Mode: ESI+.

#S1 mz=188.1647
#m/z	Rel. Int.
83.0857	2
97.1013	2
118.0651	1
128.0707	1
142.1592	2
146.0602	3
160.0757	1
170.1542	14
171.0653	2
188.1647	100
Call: Likely formula C10H21NO2 ([M+H]+, ion C10H22NO2+). Estimated probability 0.87. Observed at 164 s.
Ranked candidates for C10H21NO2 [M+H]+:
  8-(ethylamino)octanoic acid, CCNCCCCCCCC(=O)O (10%)
  something else (90%)
Annotated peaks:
  83.0857 C6H11+
  97.1013 C7H13+ (loss of C3H9NO2)
  142.1592 C9H20N+ (loss of CH2O2)
  170.1542 C10H20NO+ (loss of H2O)
  188.1647 C10H22NO2+ precursor

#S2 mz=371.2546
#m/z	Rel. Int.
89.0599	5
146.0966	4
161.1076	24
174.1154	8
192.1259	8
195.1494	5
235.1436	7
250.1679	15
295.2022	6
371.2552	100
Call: Small ions: 161.1076 C10H13N2+, 146.0966 C10H12N+, 89.0599 C4H9O2+. Commonly read as 89.0599 (polyethylene glycol unit), though other structures fit. Ranked ion formulas (unconfirmed): C19H35N2O5+ (85% of fragment height). Observed at 288 s.

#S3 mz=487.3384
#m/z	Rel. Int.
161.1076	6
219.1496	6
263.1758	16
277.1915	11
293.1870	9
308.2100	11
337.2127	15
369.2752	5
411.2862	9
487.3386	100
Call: Small ions: 161.1076 C10H13N2+. Observed at 312 s.

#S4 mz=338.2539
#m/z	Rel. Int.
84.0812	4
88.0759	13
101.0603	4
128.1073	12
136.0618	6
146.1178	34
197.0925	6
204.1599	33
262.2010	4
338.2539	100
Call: Best ion formula, uncertain: C16H36NO6+. Estimated probability 0.60. Observed at 214 s.
Annotated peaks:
  84.0812 C5H10N+
  88.0759 C4H10NO+
  101.0603 C5H9O2+
  128.1073 C7H14NO+
  146.1178 C7H16NO2+
  204.1599 C10H22NO3+
  262.2010 C13H28NO4+ (loss of C3H8O2)
  338.2539 C16H36NO6+ precursor

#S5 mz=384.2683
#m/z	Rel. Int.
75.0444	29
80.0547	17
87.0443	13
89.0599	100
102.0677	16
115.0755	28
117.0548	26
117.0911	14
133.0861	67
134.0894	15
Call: Small ions: 117.0911 C6H13O2+, 117.0548 C5H9O3+, 115.0755 C6H11O2+, 89.0599 C4H9O2+, 87.0443 C4H7O2+, 75.0444 C3H7O2+. Commonly read as 89.0599 (polyethylene glycol unit), though other structures fit. Observed at 303 s.

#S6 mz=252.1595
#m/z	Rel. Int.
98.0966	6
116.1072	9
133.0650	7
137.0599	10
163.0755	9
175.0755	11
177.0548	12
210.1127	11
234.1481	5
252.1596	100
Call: Likely formula C14H21NO3 ([M+H]+, ion C14H22NO3+). Class: Organooxygen compounds. Estimated probability 0.99. Observed at 214 s.
Ranked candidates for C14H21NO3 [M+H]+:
  1-[4-[2-hydroxy-3-(propan-2-ylamino)propoxy]phenyl]ethanone, CC(=O)c1ccc(OCC(O)CNC(C)C)cc1 (50%)
  1-[3-[2-hydroxy-3-(propan-2-ylamino)propoxy]phenyl]ethanone, CC(=O)c1cccc(OCC(O)CNC(C)C)c1 (5%)
  something else (45%)
Annotated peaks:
  98.0966 C6H12N+
  116.1072 C6H14NO+
  133.0650 C9H9O+
  137.0599 C8H9O2+
  163.0755 C10H11O2+ (loss of C4H11NO)
  175.0755 C11H11O2+ (loss of C3H11NO)
  210.1127 C11H16NO3+ (loss of C3H6)
  252.1596 C14H22NO3+ precursor

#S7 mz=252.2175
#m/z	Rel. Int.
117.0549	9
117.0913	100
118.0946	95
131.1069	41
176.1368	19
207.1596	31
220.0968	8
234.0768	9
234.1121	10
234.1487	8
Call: Likely formula C12H26O4 ([M+NH4]+, ion C12H30NO4+). Estimated probability 0.87. Observed at 272 s.
Annotated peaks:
  117.0549 C5H9O3+
  117.0913 C6H13O2+
  131.1069 C7H15O2+
  207.1596 C10H23O4+ (loss of C2H7N)

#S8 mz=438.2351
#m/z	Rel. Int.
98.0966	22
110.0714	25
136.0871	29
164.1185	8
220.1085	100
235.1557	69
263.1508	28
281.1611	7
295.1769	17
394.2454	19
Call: Precursor loses CO2 to 394.2454, C8H13NO5 to 235.1557. Small ions: 164.1185 C9H14N3+, 136.0871 C7H10N3+, 110.0714 C5H8N3+, 98.0966 C6H12N+. Commonly read as 110.0714 (histidine immonium), though other structures fit. Ranked ion formulas (unconfirmed): C20H32N5O6+ (100% of fragment height). Observed at 242 s.

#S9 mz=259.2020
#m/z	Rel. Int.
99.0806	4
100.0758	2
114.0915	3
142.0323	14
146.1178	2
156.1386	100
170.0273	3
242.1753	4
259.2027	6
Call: Best ion formula, uncertain: C13H27N2O3+. Class: Carboxylic acids and derivatives. Estimated probability 0.58. Observed at 206 s.
Annotated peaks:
  99.0806 C6H11O+
  156.1386 C9H18NO+
  259.2027 C13H27N2O3+ precursor

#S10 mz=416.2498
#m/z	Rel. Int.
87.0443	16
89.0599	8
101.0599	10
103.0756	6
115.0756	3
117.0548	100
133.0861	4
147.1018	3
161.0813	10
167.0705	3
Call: [M+NH4]+ of C17H34O10; a weak lead is COC(=O)COCCOCCOCCOCCOCCOCCOCCO or something close to it. Class: Carboxylic acids and derivatives. Estimated probability 0.50. Observed at 314 s.
Ranked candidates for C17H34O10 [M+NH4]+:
  COC(=O)COCCOCCOCCOCCOCCOCCOCCO (39%)
  O=C(O)CCOCCOCCOCCOCCOCCOCCOCCO (8%)
  something else (53%)
Annotated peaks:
  87.0443 C4H7O2+
  89.0599 C4H9O2+
  101.0599 C5H9O2+
  103.0756 C5H11O2+
  117.0548 C5H9O3+
  161.0813 C7H13O4+

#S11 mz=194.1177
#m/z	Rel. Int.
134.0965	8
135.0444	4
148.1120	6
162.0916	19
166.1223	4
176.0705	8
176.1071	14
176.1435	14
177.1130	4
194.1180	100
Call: Likely formula C11H15NO2 ([M+H]+, ion C11H16NO2+). Estimated probability 0.85. Observed at 145 s.
Annotated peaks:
  134.0965 C9H12N+ (loss of C2H4O2)
  135.0444 C8H7O2+ (loss of C3H9N)
  148.1120 C10H14N+ (loss of CH2O2)
  162.0916 C10H12NO+ (loss of CH4O)
  166.1223 C10H16NO+ (loss of CO)
  176.1071 C11H14NO+ (loss of H2O)
  194.1180 C11H16NO2+ precursor

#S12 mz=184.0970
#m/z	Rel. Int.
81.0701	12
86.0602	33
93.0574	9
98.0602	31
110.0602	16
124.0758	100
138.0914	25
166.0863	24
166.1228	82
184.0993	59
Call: Precursor loses H2O to 166.0863, CH2O2 to 138.0914, C2H4O2 to 124.0758. Small ions: 138.0914 C8H12NO+, 124.0758 C7H10NO+, 110.0602 C6H8NO+, 98.0602 C5H8NO+, 86.0602 C4H8NO+, 81.0701 C6H9+. Observed at 236 s.

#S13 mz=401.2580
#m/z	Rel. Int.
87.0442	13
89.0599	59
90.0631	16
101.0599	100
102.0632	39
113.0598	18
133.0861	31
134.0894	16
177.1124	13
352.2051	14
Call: Best ion formula, uncertain: C17H38NO9+. What was isolated is the M+1 isotope of that ion. Estimated probability 0.74. Observed at 296 s.

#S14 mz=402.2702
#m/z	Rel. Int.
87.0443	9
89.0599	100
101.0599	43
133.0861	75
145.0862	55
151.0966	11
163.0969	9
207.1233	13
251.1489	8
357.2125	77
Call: Likely formula C17H36O9 ([M+NH4]+, ion C17H40NO9+). Estimated probability 0.90. Observed at 180 s.
Annotated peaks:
  87.0443 C4H7O2+
  89.0599 C4H9O2+
  101.0599 C5H9O2+
  145.0862 C7H13O3+
  151.0966 C6H15O4+
  163.0969 C7H15O4+
  207.1233 C9H19O5+
  357.2125 C15H33O9+ (loss of C2H7N)

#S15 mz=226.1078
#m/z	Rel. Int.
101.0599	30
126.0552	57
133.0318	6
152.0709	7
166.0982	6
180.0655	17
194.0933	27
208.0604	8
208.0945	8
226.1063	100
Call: Likely formula C11H15NO4 ([M+H]+, ion C11H16NO4+). Estimated probability 0.81. Observed at 140 s.
Ranked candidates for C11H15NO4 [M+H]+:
  5-(3-hydroxy-2-methyl-4-oxo-1-pyridinyl)pentanoic acid, Cc1c(O)c(=O)ccn1CCCCC(=O)O (8%)
  ethyl 3-(3-hydroxy-2-methyl-4-oxo-1-pyridinyl)propanoate, CCOC(=O)CCn1ccc(=O)c(O)c1C (4%)
  something else (88%)
Annotated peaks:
  101.0599 C5H9O2+
  126.0552 C6H8NO2+
  152.0709 C8H10NO2+ (loss of C3H6O2)
  166.0982 C10H14O2+•
  180.0655 C9H10NO3+ (loss of C2H6O)
  226.1063 C11H16NO4+ precursor

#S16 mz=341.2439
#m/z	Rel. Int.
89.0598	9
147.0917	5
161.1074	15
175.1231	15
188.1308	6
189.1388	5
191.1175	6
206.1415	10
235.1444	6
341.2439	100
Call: [M+H]+ of C18H32N2O4; a weak lead is CC(O)CN(CC(C)O)c1cccc(N(CC(C)O)CC(C)O)c1 or something close to it. Estimated probability 0.50. Observed at 291 s.
Ranked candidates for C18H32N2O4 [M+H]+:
  CC(O)CN(CC(C)O)c1cccc(N(CC(C)O)CC(C)O)c1 (29%)
  CC(O)CN(CC(C)O)c1ccc(N(CC(C)O)CC(C)O)cc1 (5%)
  something else (66%)
Annotated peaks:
  147.0917 C9H11N2+
  161.1074 C10H13N2+
  175.1231 C11H15N2+
  206.1415 C12H18N2O+•
  341.2439 C18H33N2O4+ precursor

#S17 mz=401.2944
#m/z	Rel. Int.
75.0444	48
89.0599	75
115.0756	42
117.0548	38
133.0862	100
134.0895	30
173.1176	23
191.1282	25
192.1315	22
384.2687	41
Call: Likely formula C18H38O8 ([M+NH4]+, ion C18H42NO8+). What was isolated is the M+1 isotope of that ion. Estimated probability 0.83. Observed at 307 s.

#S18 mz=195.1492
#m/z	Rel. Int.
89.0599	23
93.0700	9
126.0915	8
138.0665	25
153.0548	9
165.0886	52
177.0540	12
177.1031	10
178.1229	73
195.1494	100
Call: Best ion formula, uncertain: C11H19N2O+. Observed at 174 s.

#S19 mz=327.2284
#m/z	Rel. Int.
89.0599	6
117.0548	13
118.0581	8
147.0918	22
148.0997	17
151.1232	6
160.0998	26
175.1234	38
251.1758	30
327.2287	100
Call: Ranked ion formulas (unconfirmed): C17H31N2O4+ (90% of fragment height). Under C17H31N2O4+: main product ions: 251.1758 C14H23N2O2+, 175.1234 C11H15N2+, 151.1232 C9H15N2+, 147.0918 C9H11N2+, 117.0548 C5H9O3+. Observed at 309 s.

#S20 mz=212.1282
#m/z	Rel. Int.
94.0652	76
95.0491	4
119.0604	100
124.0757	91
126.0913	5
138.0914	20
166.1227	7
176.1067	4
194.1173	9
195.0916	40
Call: Ion formula C11H18NO3+; adduct and structure open. Estimated probability 0.99. Observed at 246 s.
Annotated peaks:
  94.0652 C6H8N+
  95.0491 C6H7O+
  124.0757 C7H10NO+ (loss of C4H8O2)
  126.0913 C7H12NO+ (loss of C4H6O2)
  138.0914 C8H12NO+ (loss of C3H6O2)
  166.1227 C10H16NO+ (loss of CH2O2)
  194.1173 C11H16NO2+ (loss of H2O)

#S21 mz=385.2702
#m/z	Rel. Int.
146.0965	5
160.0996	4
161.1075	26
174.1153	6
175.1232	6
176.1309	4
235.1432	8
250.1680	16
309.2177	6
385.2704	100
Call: Best ion formula, uncertain: C20H37N2O5+. Estimated probability 0.61. Observed at 303 s.
Annotated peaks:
  146.0965 C10H12N+
  160.0996 C10H12N2+•
  161.1075 C10H13N2+
  174.1153 C11H14N2+•
  175.1232 C11H15N2+
  176.1309 C11H16N2+•
  250.1680 C14H22N2O2+•
  309.2177 C17H29N2O3+ (loss of C3H8O2)
  385.2704 C20H37N2O5+ precursor

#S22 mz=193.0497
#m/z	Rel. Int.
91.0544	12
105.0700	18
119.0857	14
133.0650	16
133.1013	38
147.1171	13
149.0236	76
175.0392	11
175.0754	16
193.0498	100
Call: Best ion formula, uncertain: C10H9O4+. Possibly formed in the source. Estimated probability 0.54. Observed at 301 s.
Annotated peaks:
  91.0544 C7H7+
  105.0700 C8H9+ (loss of C2O4)
  149.0236 C8H5O3+ (loss of C2H4O)
  175.0392 C10H7O3+ (loss of H2O)
  193.0498 C10H9O4+ precursor

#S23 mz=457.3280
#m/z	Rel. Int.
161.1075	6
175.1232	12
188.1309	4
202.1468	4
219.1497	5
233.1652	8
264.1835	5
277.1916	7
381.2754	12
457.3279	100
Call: Best ion formula, uncertain: C24H45N2O6+. Estimated probability 0.51. Observed at 332 s.
Annotated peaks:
  161.1075 C10H13N2+
  175.1232 C11H15N2+
  188.1309 C12H16N2+•
  202.1468 C13H18N2+•
  219.1497 C13H19N2O+
  233.1652 C14H21N2O+
  264.1835 C15H24N2O2+•
  381.2754 C21H37N2O4+ (loss of C3H8O2)
  457.3279 C24H45N2O6+ precursor

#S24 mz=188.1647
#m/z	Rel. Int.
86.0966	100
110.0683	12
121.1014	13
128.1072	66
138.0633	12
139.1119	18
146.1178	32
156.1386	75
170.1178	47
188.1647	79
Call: Best ion formula, uncertain: C10H22NO2+. The call may need more than this one scan. Estimated probability 0.84. Observed at 278 s.
Ranked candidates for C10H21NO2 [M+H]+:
  methyl 9-aminononanoate, COC(=O)CCCCCCCCN (19%)
  10-amino-decanoic acid, NCCCCCCCCCC(=O)O (3%)
  something else (78%)
Annotated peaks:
  86.0966 C5H12N+
  121.1014 C9H13+ (loss of CH9NO2)
  128.1072 C7H14NO+ (loss of C3H8O)
  139.1119 C9H15O+ (loss of CH7NO)
  146.1178 C7H16NO2+ (loss of C3H6)
  156.1386 C9H18NO+ (loss of CH4O)
  188.1647 C10H22NO2+ precursor

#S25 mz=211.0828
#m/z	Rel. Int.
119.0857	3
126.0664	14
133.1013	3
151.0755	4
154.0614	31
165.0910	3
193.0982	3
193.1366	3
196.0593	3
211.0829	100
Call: [M+H]+ of C8H10N4O3; best candidate, uncertain: 1,3,7-trimethyluric acid, Cn1c(=O)c2c(nc(O)n2C)n(C)c1=O. Estimated probability 0.57. Observed at 169 s.
Ranked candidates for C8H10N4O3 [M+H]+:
  1,3,7-trimethyluric acid, Cn1c(=O)c2c(nc(O)n2C)n(C)c1=O (57%)
  1,7,9-trimethyl-3H-purine-2,6,8-trione, Cn1c(=O)[nH]c2c(c1=O)n(C)c(=O)n2C (20%)
  1,3,9-trimethyluric acid, Cn1c(=O)c2[nH]c(=O)n(C)c2n(C)c1=O (19%)
  something else (4%)
Annotated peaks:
  126.0664 C5H8N3O+ (loss of C3H3NO2)
  154.0614 C6H8N3O2+ (loss of C2H3NO)
  211.0829 C8H11N4O3+ precursor

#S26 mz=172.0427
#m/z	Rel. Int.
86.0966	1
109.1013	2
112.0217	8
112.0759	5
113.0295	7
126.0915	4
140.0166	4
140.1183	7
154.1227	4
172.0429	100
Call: Precursor loses CH4O to 140.0166, C2H4O2 to 112.0217. Small ions: 112.0759 C6H10NO+. Observed at 217 s.

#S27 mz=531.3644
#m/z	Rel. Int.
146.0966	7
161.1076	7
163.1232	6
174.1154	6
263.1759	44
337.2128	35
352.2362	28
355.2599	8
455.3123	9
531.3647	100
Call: Small ions: 163.1232 C10H15N2+, 161.1076 C10H13N2+, 146.0966 C10H12N+. Ranked ion formulas (unconfirmed): C27H51N2O8+ (89% of fragment height). Observed at 311 s.

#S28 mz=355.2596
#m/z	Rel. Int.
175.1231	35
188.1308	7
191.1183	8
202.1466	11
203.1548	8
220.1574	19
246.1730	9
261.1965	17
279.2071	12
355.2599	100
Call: [M+H]+ of C19H34N2O4; a weak lead is Cc1cccc(N(CC(C)O)CC(C)O)c1N(CC(C)O)CC(C)O or something close to it. Class: Benzene and substituted derivatives. Estimated probability 0.51. Observed at 326 s.
Ranked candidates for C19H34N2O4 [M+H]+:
  Cc1cccc(N(CC(C)O)CC(C)O)c1N(CC(C)O)CC(C)O (33%)
  Cc1ccc(N(CC(C)O)CC(C)O)cc1N(CC(C)O)CC(C)O (5%)
  something else (62%)
Annotated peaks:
  175.1231 C11H15N2+
  188.1308 C12H16N2+•
  191.1183 C11H15N2O+
  220.1574 C13H20N2O+•
  261.1965 C16H25N2O+ (loss of C3H10O3)
  279.2071 C16H27N2O2+ (loss of C3H8O2)
  355.2599 C19H35N2O4+ precursor

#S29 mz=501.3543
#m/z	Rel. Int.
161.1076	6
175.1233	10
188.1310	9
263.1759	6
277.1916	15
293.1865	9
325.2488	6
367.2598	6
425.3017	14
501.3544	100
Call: Small ions: 161.1076 C10H13N2+. Observed at 332 s.

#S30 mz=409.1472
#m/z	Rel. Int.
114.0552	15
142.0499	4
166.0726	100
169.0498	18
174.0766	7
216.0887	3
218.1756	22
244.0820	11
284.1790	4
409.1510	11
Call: Small ions: 174.0766 C7H12NO4+, 169.0498 C8H9O4+, 166.0726 C6H8N5O+, 114.0552 C5H8NO2+. Ranked ion formulas (unconfirmed): C16H21N6O7+ (79% of fragment height). Observed at 139 s.

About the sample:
Source given for the study: environmental samples
Instrument: Q Exactive
Material: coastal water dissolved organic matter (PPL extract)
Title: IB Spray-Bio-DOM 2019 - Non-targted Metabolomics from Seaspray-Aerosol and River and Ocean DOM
